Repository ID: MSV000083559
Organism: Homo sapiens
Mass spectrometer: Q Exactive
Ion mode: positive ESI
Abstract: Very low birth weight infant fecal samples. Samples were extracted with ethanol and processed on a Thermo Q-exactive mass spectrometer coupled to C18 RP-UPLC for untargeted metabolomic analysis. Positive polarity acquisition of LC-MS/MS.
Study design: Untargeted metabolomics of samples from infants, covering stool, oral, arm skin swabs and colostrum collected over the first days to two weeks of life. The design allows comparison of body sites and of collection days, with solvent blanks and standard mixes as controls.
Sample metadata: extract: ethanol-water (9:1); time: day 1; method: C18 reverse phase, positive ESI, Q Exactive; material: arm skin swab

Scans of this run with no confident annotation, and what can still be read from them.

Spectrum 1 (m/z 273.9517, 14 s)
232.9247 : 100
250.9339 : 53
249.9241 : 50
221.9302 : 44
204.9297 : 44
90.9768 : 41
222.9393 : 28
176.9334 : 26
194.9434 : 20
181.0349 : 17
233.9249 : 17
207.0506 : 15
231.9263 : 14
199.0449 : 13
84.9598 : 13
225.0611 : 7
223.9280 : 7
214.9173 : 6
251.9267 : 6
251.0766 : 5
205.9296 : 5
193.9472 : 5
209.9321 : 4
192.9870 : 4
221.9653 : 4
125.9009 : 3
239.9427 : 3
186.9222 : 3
Likely inorganic or metal-containing ion.

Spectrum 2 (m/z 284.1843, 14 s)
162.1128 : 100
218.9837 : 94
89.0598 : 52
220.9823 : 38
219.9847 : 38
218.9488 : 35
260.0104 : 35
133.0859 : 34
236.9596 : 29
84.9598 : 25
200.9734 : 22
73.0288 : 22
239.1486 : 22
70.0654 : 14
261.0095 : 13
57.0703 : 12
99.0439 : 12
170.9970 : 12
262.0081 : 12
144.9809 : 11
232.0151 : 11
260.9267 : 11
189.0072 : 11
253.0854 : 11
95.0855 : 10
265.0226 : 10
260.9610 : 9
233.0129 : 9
Best ion formula, uncertain: C15H26NO4+. A better scan would help confirm this. Much of the strong signal is not assigned to this ion.

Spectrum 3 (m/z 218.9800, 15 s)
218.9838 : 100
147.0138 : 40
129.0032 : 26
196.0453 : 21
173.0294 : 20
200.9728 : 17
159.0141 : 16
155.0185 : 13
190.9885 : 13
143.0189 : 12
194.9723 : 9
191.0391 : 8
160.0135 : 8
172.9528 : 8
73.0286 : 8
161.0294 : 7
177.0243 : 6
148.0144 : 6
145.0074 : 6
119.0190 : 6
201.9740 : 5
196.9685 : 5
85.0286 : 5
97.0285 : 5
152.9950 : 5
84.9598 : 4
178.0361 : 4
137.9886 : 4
Likely inorganic or metal-containing ion. A better scan would help confirm this.

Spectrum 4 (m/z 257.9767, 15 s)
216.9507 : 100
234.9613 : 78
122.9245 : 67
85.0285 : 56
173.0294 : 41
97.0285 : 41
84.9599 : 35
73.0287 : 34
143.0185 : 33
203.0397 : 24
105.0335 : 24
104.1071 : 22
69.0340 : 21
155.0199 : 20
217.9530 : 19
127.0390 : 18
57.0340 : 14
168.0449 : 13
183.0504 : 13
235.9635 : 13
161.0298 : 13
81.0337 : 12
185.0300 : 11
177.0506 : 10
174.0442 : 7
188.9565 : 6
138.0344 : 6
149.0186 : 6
Likely inorganic or metal-containing ion. A better scan would help confirm this.

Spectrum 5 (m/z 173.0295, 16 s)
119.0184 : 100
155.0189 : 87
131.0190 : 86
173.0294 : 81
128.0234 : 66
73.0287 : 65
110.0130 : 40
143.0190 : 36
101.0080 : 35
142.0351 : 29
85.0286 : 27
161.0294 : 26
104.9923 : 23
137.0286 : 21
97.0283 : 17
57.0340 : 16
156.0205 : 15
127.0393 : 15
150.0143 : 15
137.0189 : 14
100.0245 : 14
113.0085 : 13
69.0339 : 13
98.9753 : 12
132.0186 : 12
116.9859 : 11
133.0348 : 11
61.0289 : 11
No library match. No confident formula. Precursor loses H2O to 155.0189, CH2O to 143.0190, C2H2O to 131.0190, C2H4O2 to 113.0085.

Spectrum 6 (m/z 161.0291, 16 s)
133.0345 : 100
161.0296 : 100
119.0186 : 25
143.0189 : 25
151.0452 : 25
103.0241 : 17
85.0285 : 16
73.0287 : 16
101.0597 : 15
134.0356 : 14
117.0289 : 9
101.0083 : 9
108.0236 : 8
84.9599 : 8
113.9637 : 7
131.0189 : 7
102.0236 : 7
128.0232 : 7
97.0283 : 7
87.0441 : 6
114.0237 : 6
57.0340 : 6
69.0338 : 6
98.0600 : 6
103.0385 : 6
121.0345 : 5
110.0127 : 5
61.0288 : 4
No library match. No confident formula. Precursor loses H2O to 143.0189, CO to 133.0345, C2H2O to 119.0186. Fragments with one fitting formula: 57.0340 C3H5O+.

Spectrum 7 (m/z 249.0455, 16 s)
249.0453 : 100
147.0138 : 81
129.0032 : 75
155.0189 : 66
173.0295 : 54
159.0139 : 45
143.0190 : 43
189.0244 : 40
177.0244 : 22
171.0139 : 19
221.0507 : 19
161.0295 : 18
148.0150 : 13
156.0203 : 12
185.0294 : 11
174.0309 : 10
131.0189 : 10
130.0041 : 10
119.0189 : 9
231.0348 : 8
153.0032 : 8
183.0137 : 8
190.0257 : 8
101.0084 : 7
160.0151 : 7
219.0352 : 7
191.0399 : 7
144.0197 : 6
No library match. No confident formula. Precursor loses H2O to 231.0348, CO to 221.0507, C2H4O2 to 189.0244, CH2O2 + H2O to 185.0294.

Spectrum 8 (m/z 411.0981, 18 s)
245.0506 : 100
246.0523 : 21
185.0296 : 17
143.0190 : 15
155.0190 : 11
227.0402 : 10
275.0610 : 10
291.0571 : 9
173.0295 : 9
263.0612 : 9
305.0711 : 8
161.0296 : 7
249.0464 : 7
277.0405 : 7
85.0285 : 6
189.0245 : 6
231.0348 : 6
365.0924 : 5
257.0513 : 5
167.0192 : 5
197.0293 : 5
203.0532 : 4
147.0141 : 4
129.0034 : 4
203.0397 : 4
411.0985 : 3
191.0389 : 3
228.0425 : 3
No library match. Formula candidates: C12H19N4O12+ (score 0.11, explains 96%); C19H20N2NaO5S+ (score 0.11, explains 100%). Fragments with one fitting formula: 85.0285 C4H5O2+.

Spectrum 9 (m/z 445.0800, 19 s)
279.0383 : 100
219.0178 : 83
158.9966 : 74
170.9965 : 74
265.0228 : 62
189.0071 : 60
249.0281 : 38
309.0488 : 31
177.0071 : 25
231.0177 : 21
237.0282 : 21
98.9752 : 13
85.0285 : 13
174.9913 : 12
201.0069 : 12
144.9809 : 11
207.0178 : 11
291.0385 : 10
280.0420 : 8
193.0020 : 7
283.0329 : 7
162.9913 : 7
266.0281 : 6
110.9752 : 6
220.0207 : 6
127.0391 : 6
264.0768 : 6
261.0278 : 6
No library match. No confident formula. Fragments with one fitting formula: 127.0391 C6H7O3+, 85.0285 C4H5O2+.

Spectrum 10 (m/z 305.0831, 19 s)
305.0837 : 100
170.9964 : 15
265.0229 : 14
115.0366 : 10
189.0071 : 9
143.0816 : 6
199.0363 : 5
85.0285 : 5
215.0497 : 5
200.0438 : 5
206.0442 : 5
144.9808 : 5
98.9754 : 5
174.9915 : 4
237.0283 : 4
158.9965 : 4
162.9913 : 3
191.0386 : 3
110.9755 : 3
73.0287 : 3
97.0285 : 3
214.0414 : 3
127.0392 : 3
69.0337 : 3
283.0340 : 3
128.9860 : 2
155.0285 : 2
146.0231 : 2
Likely metal adduct ion.

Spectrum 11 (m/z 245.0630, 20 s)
245.0630 : 100 precursor
203.0526 : 71 C6H12NaO6+ (C2H2O lost)
200.0440 : 28
191.0387 : 24
155.0283 : 8
73.0286 : 8 C3H5O2+ (C5H9NaO5 lost)
204.0560 : 8
85.0284 : 7 C4H5O2+ (C4H9NaO5 lost)
146.0228 : 6
182.0339 : 6
161.0284 : 5
170.0338 : 4
112.0505 : 4
164.0332 : 4
98.9753 : 4
156.0352 : 3
97.0283 : 3 C5H5O2+ (C3H9NaO5 lost)
127.0395 : 3 C6H7O3+ (C2H7NaO4 lost)
119.0177 : 3
158.9968 : 3
140.0228 : 3
227.0514 : 3
99.0440 : 3
226.0694 : 3
205.0381 : 3
128.0229 : 2
205.0013 : 2
163.0271 : 2
C8H14NaO7+; most likely C8H14O7 as [M+Na]+. No structure assigned. A better scan would help confirm this.

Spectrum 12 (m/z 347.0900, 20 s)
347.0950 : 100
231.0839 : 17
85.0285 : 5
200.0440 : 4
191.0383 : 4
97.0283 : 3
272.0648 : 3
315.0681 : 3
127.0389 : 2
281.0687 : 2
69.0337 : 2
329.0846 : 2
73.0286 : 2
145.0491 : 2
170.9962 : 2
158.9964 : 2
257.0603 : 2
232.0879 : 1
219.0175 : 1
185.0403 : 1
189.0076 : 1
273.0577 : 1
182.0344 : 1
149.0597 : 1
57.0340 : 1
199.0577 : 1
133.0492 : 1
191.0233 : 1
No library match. No confident formula. Fragments with one fitting formula: 85.0285 C4H5O2+, 73.0286 C3H5O2+, 69.0337 C4H5O+.

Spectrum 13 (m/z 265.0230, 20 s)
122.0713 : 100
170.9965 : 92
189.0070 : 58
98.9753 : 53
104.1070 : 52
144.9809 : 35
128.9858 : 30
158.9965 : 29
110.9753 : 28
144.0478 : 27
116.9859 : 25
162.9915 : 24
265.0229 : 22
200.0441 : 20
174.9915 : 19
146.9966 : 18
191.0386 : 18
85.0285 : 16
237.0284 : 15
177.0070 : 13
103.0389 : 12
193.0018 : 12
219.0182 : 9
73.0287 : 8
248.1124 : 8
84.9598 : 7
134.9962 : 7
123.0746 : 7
Likely calcium adduct ion: CaC7H13O8+. A better scan would help confirm this.

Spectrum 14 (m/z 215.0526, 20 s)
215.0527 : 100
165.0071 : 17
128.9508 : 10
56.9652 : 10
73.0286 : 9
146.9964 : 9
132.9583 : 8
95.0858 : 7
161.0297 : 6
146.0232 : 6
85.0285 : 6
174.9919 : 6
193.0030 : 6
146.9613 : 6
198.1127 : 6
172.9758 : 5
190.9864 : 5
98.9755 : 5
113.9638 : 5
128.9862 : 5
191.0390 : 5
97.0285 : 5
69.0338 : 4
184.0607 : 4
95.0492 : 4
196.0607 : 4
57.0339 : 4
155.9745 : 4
Ion formula C7H12NaO6+; adduct and structure open. This ion alone may not settle the call.

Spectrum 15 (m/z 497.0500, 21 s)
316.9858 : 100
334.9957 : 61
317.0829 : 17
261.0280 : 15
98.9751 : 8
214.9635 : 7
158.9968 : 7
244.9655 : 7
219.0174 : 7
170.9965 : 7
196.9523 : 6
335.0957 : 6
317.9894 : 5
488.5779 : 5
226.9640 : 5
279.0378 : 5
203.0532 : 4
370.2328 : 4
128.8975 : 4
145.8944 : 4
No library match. No confident formula. Precursor loses C6H10O5 to 334.9957, C6H12O6 to 316.9858.

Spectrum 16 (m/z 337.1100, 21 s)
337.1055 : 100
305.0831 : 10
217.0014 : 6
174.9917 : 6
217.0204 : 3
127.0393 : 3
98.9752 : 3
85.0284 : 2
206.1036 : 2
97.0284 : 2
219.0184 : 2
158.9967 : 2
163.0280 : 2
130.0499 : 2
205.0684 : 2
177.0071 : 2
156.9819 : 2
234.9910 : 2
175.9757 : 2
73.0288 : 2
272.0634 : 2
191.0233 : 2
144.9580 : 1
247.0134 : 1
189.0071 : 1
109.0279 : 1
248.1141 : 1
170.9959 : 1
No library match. No confident formula. Precursor loses CH4O to 305.0831, C5H8O4 to 205.0684. Fragments with one fitting formula: 130.0499 C5H8NO3+, 127.0393 C6H7O3+, 97.0284 C5H5O2+, 85.0284 C4H5O2+, 73.0288 C3H5O2+.

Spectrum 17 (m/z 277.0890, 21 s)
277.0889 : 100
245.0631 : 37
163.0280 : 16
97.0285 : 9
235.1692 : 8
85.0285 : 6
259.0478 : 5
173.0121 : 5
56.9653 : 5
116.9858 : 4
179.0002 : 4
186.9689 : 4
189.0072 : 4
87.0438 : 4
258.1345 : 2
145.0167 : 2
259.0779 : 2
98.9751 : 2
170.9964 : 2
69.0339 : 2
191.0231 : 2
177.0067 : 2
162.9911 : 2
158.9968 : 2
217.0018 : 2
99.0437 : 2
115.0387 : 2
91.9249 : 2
Likely metal adduct ion.

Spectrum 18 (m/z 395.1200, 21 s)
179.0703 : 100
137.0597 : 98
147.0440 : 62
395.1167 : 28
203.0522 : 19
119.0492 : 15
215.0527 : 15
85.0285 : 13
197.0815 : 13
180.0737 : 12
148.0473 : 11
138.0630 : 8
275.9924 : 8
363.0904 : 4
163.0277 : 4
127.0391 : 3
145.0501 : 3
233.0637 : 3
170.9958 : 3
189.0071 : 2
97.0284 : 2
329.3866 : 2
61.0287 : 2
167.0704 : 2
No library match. Formula candidates: C19H18F3N2O4+ (score 0.24, explains 91%). Fragments with one fitting formula: 85.0285 C4H5O2+.

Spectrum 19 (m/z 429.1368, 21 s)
429.1367 : 100 precursor
267.0836 : 19 C11H16NaO6+ (C6H10O5 lost)
205.0477 : 13 C9H10NaO4+
185.0418 : 3 C6H10NaO5+
266.0753 : 2 C11H15NaO6+•
268.0870 : 2
206.0514 : 1
115.0389 : 1
Tentatively COc1cc(C(O)C(O)CO)cc(OC)c1OC1OC(CO)C(O)C(O)C1O or a related isomer (C17H26O11, [M+Na]+).
Ranked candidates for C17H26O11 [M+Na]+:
- COc1cc(C(O)C(O)CO)cc(OC)c1OC1OC(CO)C(O)C(O)C1O 0.69
- other 0.31
